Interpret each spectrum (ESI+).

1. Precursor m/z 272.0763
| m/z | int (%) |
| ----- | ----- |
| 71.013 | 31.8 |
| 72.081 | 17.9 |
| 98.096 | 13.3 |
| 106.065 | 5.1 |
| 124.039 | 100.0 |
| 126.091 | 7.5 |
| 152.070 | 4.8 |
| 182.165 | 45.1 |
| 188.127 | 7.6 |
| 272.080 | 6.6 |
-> By mass alone: 126.091 C7H12NO+, 124.039 C6H6NO2+, 106.065 C7H8N+, 98.096 C6H12N+, 72.081 C4H10N+, 71.013 C3H3O2+. No confident formula. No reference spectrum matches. It comes off at 102 s.

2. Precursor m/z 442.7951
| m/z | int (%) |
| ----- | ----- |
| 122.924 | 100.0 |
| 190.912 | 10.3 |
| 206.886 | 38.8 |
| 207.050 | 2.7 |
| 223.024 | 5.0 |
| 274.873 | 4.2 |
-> Reads as inorganic or metal-containing ion. Estimated probability 0.80. It comes off at 85 s.

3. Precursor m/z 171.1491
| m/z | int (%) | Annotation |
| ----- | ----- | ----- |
| 55.055 | 1.7 |  |
| 72.044 | 23.9 | C3H6NO+ (loss of C6H13N) |
| 83.085 | 5.7 | C6H11+ (loss of C3H8N2O) |
| 84.044 | 9.2 | C4H6NO+ (loss of C5H13N) |
| 89.071 | 48.8 | C3H9N2O+ (loss of C6H10) |
| 96.124 | 1.4 |  |
| 100.076 | 2.6 | C5H10NO+ (loss of C4H9N) |
| 130.050 | 13.0 |  |
| 153.065 | 1.8 |  |
| 171.149 | 100.0 | precursor |
-> [M+H]+ of C9H18N2O; a weak lead is 3-Cyclohexyl-1,1-dimethylurea, CN(C)C(=O)NC1CCCCC1 or something close to it. Estimated probability 0.56. It comes off at 92 s.
Candidates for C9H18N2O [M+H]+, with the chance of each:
- 0.32 3-Cyclohexyl-1,1-dimethylurea, CN(C)C(=O)NC1CCCCC1
- 0.68 not listed

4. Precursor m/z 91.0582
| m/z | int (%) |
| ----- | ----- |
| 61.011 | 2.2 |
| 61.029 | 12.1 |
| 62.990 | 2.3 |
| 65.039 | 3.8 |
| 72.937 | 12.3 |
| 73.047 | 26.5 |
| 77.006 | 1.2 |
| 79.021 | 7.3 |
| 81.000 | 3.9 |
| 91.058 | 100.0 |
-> Precursor loses H2O to 73.047. No confident formula. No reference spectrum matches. It comes off at 95 s.

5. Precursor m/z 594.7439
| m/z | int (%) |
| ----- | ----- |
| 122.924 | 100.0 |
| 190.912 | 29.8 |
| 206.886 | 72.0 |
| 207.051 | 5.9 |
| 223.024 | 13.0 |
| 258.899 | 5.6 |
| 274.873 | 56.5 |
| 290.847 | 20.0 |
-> Reads as inorganic or metal-containing ion. Estimated probability 0.80. It comes off at 86 s.

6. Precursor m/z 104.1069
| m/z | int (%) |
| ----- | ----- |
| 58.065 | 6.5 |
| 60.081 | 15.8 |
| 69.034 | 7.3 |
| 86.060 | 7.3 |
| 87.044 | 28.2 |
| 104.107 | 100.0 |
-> Composition C5H14NO+; not identified further. It comes off at 97 s.

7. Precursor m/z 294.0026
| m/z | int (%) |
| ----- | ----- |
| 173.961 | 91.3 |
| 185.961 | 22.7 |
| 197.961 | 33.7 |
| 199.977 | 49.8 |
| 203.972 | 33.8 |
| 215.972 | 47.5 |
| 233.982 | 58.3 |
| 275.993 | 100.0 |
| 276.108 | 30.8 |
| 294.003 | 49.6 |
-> Reads as inorganic or metal-containing ion. Estimated probability 0.80. It comes off at 97 s.

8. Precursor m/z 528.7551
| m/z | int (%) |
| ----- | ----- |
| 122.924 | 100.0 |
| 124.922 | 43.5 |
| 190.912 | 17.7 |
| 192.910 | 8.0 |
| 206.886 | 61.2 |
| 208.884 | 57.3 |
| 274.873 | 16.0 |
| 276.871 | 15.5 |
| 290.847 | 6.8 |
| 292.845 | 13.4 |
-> Reads as inorganic or metal-containing ion. Estimated probability 0.80. It comes off at 86 s.

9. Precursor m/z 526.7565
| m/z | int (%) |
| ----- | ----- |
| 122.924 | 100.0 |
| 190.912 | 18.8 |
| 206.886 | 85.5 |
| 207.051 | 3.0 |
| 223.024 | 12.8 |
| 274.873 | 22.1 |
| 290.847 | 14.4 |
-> Reads as inorganic or metal-containing ion. Estimated probability 0.80. It comes off at 85 s.

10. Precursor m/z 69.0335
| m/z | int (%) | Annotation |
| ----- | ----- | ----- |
| 53.003 | 10.1 | C3HO+ (loss of CH4) |
| 55.018 | 1.0 | C3H3O+ (loss of CH2) |
| 69.034 | 100.0 | precursor |
-> Ion formula probably C4H5O+. Estimated probability 0.81. It comes off at 97 s.
Candidates, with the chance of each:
- 0.12 Crotonic acid, CC=CC(=O)O as [M+H-H2O]+
- 0.07 Methacrylic acid, C=C(C)C(=O)O as [M+H-H2O]+
- 0.03 Cyclopropane carboxylic acid, O=C(O)C1CC1 as [M+H-H2O]+
- 0.03 cyclobutadienol, OC1=CC=C1 as [M+H]+
- 0.75 not listed

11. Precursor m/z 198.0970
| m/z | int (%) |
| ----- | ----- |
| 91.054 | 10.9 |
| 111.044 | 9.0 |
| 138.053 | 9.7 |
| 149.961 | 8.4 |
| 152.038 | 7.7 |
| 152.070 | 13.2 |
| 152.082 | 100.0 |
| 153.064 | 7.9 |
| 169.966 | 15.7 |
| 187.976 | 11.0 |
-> By mass alone: 152.082 C7H10N3O+. No confident formula. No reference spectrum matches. It comes off at 96 s.

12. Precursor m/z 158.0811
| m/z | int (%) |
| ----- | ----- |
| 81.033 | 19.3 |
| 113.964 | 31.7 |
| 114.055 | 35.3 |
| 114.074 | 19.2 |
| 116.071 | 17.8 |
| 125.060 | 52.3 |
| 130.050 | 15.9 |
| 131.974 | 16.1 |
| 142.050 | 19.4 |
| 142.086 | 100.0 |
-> Composition C7H12NO3+; not identified further. Possibly formed in the source. It comes off at 95 s.

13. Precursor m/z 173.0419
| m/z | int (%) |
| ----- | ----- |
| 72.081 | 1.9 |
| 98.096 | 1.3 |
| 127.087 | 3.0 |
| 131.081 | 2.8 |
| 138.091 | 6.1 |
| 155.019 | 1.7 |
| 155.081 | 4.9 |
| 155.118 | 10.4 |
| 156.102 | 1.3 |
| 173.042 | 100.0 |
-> Ion formula probably C5H10NaO5+. Another ion of the same compound would help confirm this. It comes off at 101 s.

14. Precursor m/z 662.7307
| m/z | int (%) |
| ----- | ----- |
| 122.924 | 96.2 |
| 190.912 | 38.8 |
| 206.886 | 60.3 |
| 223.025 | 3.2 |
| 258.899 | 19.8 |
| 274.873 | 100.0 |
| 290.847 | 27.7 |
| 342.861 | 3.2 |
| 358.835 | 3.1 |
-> Reads as inorganic or metal-containing ion. Estimated probability 0.80. It comes off at 87 s.

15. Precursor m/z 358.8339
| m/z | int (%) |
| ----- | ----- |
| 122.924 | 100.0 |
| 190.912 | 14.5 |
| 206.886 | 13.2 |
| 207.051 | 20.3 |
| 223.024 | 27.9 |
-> Reads as inorganic or metal-containing ion. Estimated probability 0.80. It comes off at 85 s.

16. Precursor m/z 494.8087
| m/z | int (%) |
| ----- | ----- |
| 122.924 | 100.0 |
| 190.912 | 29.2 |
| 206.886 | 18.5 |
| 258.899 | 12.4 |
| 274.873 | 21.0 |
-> Reads as inorganic or metal-containing ion. Estimated probability 0.80. It comes off at 85 s.

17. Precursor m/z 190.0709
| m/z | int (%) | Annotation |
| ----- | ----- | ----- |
| 76.039 | 12.1 | C2H6NO2+ |
| 88.039 | 17.0 | C3H6NO2+ |
| 108.044 | 14.8 | C6H6NO+ (loss of CH6O4) |
| 126.055 | 23.5 | C6H8NO2+ (loss of CH2O2 + H2O) |
| 130.050 | 8.8 | C5H8NO3+ (loss of C2H4O2) |
| 144.066 | 22.5 | C6H10NO3+ (loss of CH2O2) |
| 154.050 | 15.2 | C7H8NO3+ (loss of 2 H2O) |
| 172.060 | 100.0 | C7H10NO4+ (loss of H2O) |
| 172.097 | 11.3 |  |
| 190.071 | 34.2 | precursor |
-> C7H12NO5+; most likely C7H11NO5 as [M+H]+. No structure assigned. Estimated probability 0.83. It comes off at 94 s.

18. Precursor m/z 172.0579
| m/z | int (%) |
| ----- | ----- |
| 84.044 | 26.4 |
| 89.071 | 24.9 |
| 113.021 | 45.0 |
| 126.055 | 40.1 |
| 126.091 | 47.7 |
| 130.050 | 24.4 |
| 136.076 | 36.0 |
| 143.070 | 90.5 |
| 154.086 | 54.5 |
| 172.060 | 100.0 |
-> Composition C5H11NNaO4+; not identified further. This scan alone may not settle the call. It comes off at 89 s.

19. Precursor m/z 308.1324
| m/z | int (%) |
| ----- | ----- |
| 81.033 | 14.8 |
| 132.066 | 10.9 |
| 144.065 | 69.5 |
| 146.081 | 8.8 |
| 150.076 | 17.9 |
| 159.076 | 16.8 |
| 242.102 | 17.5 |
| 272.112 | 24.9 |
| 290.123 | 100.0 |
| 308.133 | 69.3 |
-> Precursor loses H2O to 290.123, 2 H2O to 272.112. By mass alone: 159.076 C6H11N2O3+, 146.081 C6H12NO3+, 144.065 C6H10NO3+, 132.066 C5H10NO3+, 81.033 C5H5O+. No confident formula. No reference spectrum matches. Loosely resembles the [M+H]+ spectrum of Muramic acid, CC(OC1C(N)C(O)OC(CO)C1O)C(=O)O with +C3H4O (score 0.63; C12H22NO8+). It comes off at 100 s.

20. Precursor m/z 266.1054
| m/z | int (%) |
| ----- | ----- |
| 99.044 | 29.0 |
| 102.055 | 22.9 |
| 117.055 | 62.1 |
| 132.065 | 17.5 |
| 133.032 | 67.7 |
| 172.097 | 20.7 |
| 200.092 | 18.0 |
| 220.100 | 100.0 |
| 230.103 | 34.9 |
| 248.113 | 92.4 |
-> Precursor loses CH2O2 to 220.100. By mass alone: 172.097 C8H14NO3+, 132.065 C5H10NO3+, 117.055 C5H9O3+, 102.055 C4H8NO2+, 99.044 C5H7O2+. No confident formula. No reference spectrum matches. It comes off at 90 s.

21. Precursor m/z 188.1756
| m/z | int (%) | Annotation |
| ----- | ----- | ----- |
| 72.081 | 100.0 | C4H10N+ |
| 81.034 | 8.5 | C5H5O+ |
| 100.076 | 79.6 | C5H10NO+ (loss of C4H12N2) |
| 117.102 | 23.5 | C5H13N2O+ (loss of C4H9N) |
| 122.060 | 11.9 |  |
| 152.071 | 25.0 |  |
| 170.081 | 19.8 |  |
| 171.122 | 7.2 |  |
| 171.149 | 54.2 | C9H19N2O+ (loss of NH3) |
| 188.175 | 57.1 | precursor |
-> [M+H]+ of C9H21N3O; a weak lead is N1-Acetylspermidine, CC(=O)NCCCNCCCCN or something close to it. Likely class: Carboximidic acids and derivatives. Estimated probability 0.67. It comes off at 90 s.
Candidates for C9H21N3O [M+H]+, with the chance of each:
- 0.45 N1-Acetylspermidine, CC(=O)NCCCNCCCCN
- 0.55 not listed

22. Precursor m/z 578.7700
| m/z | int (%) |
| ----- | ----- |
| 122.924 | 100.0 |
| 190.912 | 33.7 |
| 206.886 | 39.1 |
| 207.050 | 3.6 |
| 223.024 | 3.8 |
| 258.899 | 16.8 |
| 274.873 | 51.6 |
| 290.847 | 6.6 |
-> Reads as inorganic or metal-containing ion. Estimated probability 0.80. It comes off at 86 s.

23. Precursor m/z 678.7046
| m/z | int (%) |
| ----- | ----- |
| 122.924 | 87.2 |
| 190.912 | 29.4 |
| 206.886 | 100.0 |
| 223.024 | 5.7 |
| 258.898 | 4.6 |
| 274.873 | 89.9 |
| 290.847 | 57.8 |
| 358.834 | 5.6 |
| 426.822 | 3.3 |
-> Reads as inorganic or metal-containing ion. Estimated probability 0.80. It comes off at 87 s.

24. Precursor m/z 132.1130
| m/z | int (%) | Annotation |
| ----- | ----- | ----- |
| 60.081 | 9.3 | C3H10N+ (loss of C2H4N2O) |
| 72.081 | 42.0 | C4H10N+ (loss of CH4N2O) |
| 72.937 | 14.3 |  |
| 73.028 | 23.5 |  |
| 86.060 | 12.2 | C4H8NO+ (loss of CH6N2) |
| 98.060 | 65.2 |  |
| 113.964 | 7.7 |  |
| 114.055 | 7.7 |  |
| 115.087 | 100.0 | C5H11N2O+ (loss of NH3) |
| 132.113 | 5.9 | precursor |
-> Tentatively N-carbamoylputrescine, NCCCCNC(N)=O (C5H13N3O, [M+H]+). Likely class: Carboximidic acids and derivatives. Estimated probability 0.53. It comes off at 102 s.
Candidates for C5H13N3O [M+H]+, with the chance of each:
- 0.53 N-carbamoylputrescine, NCCCCNC(N)=O
- 0.47 not listed

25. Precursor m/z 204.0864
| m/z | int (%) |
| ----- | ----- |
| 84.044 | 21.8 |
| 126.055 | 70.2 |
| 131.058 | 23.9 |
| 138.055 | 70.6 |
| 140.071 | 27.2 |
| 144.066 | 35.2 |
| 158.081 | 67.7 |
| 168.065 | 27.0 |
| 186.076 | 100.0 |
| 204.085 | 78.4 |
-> Precursor loses H2O to 186.076, CH2O2 to 158.081, C2H4O2 to 144.066, CH2O2 + H2O to 140.071. By mass alone: 158.081 C7H12NO3+, 144.066 C6H10NO3+, 140.071 C7H10NO2+, 138.055 C7H8NO2+, 126.055 C6H8NO2+, 84.044 C4H6NO+. Possible markers: 84.044 (glutamate or glutamine fragment). No confident formula. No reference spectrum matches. It comes off at 102 s.

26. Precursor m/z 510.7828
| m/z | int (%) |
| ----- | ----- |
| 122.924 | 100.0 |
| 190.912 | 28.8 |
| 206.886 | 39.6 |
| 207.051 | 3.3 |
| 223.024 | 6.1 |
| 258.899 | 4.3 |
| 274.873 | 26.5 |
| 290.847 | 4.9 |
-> Reads as inorganic or metal-containing ion. Estimated probability 0.80. It comes off at 84 s.

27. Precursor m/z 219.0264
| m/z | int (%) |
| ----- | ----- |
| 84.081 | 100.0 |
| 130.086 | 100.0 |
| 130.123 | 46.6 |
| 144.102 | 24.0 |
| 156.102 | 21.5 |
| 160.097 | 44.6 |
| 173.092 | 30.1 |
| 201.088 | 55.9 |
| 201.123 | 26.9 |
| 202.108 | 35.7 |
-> No confident formula. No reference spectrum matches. It comes off at 93 s.

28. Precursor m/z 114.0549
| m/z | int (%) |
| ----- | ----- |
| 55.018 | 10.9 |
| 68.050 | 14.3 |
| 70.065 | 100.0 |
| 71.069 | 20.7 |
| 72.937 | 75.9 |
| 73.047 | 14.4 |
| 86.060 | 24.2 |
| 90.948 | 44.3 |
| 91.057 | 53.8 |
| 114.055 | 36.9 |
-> C5H8NO2+; most likely C5H7NO2 as [M+H]+. No structure assigned. Some main peaks are unassigned, so the spectrum may be mixed. It comes off at 100 s.

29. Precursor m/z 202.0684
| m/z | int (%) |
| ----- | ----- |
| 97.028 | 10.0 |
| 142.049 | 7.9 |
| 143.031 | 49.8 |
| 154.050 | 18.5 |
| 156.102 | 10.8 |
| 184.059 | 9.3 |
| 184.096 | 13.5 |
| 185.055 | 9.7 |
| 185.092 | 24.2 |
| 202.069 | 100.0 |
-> C6H13NNaO5+; most likely C6H13NO5 as [M+Na]+. No structure assigned. It comes off at 89 s.

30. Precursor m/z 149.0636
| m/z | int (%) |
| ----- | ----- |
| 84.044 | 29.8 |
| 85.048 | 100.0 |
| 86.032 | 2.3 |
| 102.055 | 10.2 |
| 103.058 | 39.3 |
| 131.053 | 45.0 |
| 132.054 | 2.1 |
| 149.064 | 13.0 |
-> Composition C5H10NO4+; not identified further. The selected precursor is its M+1 isotope peak. It comes off at 94 s.

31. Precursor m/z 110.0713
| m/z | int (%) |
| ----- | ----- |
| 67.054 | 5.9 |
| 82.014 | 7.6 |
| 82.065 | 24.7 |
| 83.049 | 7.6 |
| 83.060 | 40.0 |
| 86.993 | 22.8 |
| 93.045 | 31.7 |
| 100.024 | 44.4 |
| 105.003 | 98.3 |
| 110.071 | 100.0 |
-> C5H8N3+; most likely C5H7N3 as [M+H]+. No structure assigned. It comes off at 90 s.

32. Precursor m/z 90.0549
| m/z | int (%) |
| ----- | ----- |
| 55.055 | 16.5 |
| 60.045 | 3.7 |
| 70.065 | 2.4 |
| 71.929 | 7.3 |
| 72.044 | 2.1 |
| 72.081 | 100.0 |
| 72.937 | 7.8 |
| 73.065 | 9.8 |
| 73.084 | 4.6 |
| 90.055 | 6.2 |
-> Composition C3H8NO2+; not identified further. Some main peaks are unassigned, so the spectrum may be mixed. It comes off at 101 s.

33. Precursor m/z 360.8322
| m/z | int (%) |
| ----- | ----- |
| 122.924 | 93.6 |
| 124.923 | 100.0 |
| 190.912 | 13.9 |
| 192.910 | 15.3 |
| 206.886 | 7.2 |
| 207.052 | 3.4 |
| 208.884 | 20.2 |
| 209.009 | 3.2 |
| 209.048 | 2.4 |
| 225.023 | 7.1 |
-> Reads as inorganic or metal-containing ion. Estimated probability 0.80. It comes off at 87 s.

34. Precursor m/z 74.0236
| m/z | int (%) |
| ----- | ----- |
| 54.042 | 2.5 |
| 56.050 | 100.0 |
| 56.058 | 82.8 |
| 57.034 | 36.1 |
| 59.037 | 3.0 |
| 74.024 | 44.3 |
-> Ion formula probably C2H4NO2+. Possibly formed in the source. It comes off at 100 s.

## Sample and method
Source: Homo sapiens
Preparation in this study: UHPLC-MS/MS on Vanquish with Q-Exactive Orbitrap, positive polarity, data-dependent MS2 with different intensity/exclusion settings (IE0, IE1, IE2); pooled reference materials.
Sample: treatment: vegan diet; method: LC-MS/MS positive, data-dependent MS2 setting IE0; material: stool; extract: wet
Project: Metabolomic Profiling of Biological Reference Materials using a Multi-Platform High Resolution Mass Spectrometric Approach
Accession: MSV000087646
